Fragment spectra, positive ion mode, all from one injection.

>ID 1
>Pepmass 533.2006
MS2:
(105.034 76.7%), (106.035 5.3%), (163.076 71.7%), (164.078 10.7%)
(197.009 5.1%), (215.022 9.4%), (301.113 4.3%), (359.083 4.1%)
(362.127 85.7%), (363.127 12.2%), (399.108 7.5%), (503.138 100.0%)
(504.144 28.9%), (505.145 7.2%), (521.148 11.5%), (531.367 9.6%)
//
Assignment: Best ion formula, uncertain: C26H26FN8O4+. This spectrum alone may not be enough to confirm it. Confidence 0.71. Eluted at 395 s.
Candidates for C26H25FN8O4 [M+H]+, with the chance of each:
C#CCN(Cc1cc2c(=O)[nH]c(C)nc2cc1C)c1ccc(C(=O)NC(CCc2nn[nH]n2)C(=O)O)c(F)c1 (0.50)
none of these (0.50)

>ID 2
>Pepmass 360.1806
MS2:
(95.050 4.2%) "C6H7O+", (105.034 87.0%) "C7H5O+", (106.038 9.7%), (163.075 100.0%) "C10H11O2+"
(164.080 8.5%), (179.002 4.5%), (197.012 9.5%), (215.021 12.7%)
//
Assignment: [M+NH4]+ of C20H22O5; best candidate, uncertain: Di(propylene glycol) dibenzoate, CC(COCC(C)OC(=O)c1ccccc1)OC(=O)c1ccccc1. Confidence 0.62. Eluted at 397 s.
Candidates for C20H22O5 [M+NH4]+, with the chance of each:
Di(propylene glycol) dibenzoate, CC(COCC(C)OC(=O)c1ccccc1)OC(=O)c1ccccc1 (0.62)
2-(2-benzoyloxypropoxy)propyl benzoate, CC(COC(=O)c1ccccc1)OCC(C)OC(=O)c1ccccc1 (0.14)
2-(1-benzoyloxypropan-2-yloxy)propyl benzoate, CC(COC(=O)c1ccccc1)OC(C)COC(=O)c1ccccc1 (0.06)
3-(3-benzoyloxypropoxy)propyl benzoate, O=C(OCCCOCCCOC(=O)c1ccccc1)c1ccccc1 (0.04)
none of these (0.14)

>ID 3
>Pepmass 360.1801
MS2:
(105.034 90.3%) "C7H5O+", (106.038 7.2%), (163.075 100.0%) "C10H11O2+", (164.078 8.5%)
(197.011 9.5%), (215.022 14.4%)
//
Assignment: [M+NH4]+ of C20H22O5; best candidate, uncertain: Di(propylene glycol) dibenzoate, CC(COCC(C)OC(=O)c1ccccc1)OC(=O)c1ccccc1. Confidence 0.62. Eluted at 401 s.
Candidates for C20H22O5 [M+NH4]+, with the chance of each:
Di(propylene glycol) dibenzoate, CC(COCC(C)OC(=O)c1ccccc1)OC(=O)c1ccccc1 (0.62)
2-(2-benzoyloxypropoxy)propyl benzoate, CC(COC(=O)c1ccccc1)OCC(C)OC(=O)c1ccccc1 (0.14)
2-(1-benzoyloxypropan-2-yloxy)propyl benzoate, CC(COC(=O)c1ccccc1)OC(C)COC(=O)c1ccccc1 (0.06)
3-(3-benzoyloxypropoxy)propyl benzoate, O=C(OCCCOCCCOC(=O)c1ccccc1)c1ccccc1 (0.04)
none of these (0.14)

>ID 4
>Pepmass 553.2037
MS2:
(105.034 11.8%) "C7H5O+", (106.050 3.7%), (149.059 64.4%), (150.063 10.2%)
(163.077 3.9%) "C10H11O2+", (193.086 4.1%) "C11H13O3+", (333.094 18.1%), (334.094 3.7%)
(431.168 11.2%), (432.172 2.8%), (553.203 100.0%) "precursor"
//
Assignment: Ion C28H34NaO10+, likely [M+Na]+ of C28H34O10; structure open. This scan alone may not settle the call. Confidence 0.70. Eluted at 406 s.
Candidates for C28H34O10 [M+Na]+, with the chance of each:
bis[2-(2-benzoyloxyethoxy)ethyl] hexanedioate, O=C(CCCCC(=O)OCCOCCOC(=O)c1ccccc1)OCCOCCOC(=O)c1ccccc1 (0.26)
none of these (0.74)

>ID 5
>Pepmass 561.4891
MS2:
(80.056 3.8%), (87.046 4.0%), (89.061 12.0%), (93.072 3.8%)
(95.086 5.8%) "C7H11+", (102.068 9.9%), (109.101 4.6%) "C8H13+", (121.066 17.7%) "C8H9O+"
(124.082 7.5%), (133.085 28.5%), (144.077 4.1%), (146.093 4.2%)
(147.082 4.2%) "C10H11O+", (149.097 4.2%) "C10H13O+", (151.150 3.7%) "C11H19+", (177.112 12.7%)
(247.205 12.4%) "C17H27O+", (291.232 7.6%) "C19H31O2+", (293.247 4.1%) "C19H33O2+", (307.262 10.5%) "C20H35O2+"
(321.279 6.6%) "C21H37O2+", (363.177 4.0%), (405.371 7.5%) "C27H49O2+", (407.205 6.1%)
(419.390 5.2%) "C28H51O2+", (433.403 5.2%) "C29H53O2+", (435.343 4.2%) "C27H47O4+", (445.371 4.1%) "C29H49O3+"
(449.362 7.0%) "C28H49O4+", (451.234 8.7%), (463.382 5.3%) "C29H51O4+", (495.257 6.1%)
(543.479 8.8%) "C36H63O3+", (544.480 6.5%), (559.383 5.0%), (561.488 100.0%) "precursor"
//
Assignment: The ion is C36H65O4+. This scan alone may not settle the call. Confidence 0.97. Eluted at 411 s.

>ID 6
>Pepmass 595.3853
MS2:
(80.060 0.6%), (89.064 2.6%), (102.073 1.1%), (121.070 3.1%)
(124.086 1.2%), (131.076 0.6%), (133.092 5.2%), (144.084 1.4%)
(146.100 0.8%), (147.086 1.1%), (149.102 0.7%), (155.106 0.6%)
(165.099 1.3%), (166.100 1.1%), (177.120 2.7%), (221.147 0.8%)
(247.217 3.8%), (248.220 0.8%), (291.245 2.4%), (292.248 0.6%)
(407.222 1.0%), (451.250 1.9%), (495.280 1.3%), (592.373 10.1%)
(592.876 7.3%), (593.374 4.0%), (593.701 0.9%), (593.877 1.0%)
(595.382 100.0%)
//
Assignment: Best ion formula, uncertain: C31H56NaO9+. This scan alone may not settle the call. Eluted at 419 s.

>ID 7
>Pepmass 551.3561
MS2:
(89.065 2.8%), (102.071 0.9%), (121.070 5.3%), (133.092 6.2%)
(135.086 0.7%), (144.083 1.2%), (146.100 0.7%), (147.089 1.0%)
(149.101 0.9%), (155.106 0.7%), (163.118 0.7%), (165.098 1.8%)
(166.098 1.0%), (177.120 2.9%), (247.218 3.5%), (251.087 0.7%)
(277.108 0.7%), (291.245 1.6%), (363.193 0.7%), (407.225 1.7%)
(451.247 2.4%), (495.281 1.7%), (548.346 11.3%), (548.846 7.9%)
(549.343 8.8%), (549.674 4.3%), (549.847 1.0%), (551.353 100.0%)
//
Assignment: Best ion formula, uncertain: C29H52NaO8+. Another ion of the same compound would help confirm this. Eluted at 420 s.

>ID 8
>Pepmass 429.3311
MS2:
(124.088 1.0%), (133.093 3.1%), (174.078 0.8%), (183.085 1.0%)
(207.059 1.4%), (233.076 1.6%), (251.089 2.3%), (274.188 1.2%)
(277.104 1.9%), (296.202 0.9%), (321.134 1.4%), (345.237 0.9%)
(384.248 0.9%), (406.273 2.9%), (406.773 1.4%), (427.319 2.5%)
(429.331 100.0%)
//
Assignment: Best ion formula, uncertain: C23H45N2O5+. Another ion of the same compound would help confirm this. Eluted at 442 s.

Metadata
Source: Homo sapiens
Mass spectrometer: maXis
Preparation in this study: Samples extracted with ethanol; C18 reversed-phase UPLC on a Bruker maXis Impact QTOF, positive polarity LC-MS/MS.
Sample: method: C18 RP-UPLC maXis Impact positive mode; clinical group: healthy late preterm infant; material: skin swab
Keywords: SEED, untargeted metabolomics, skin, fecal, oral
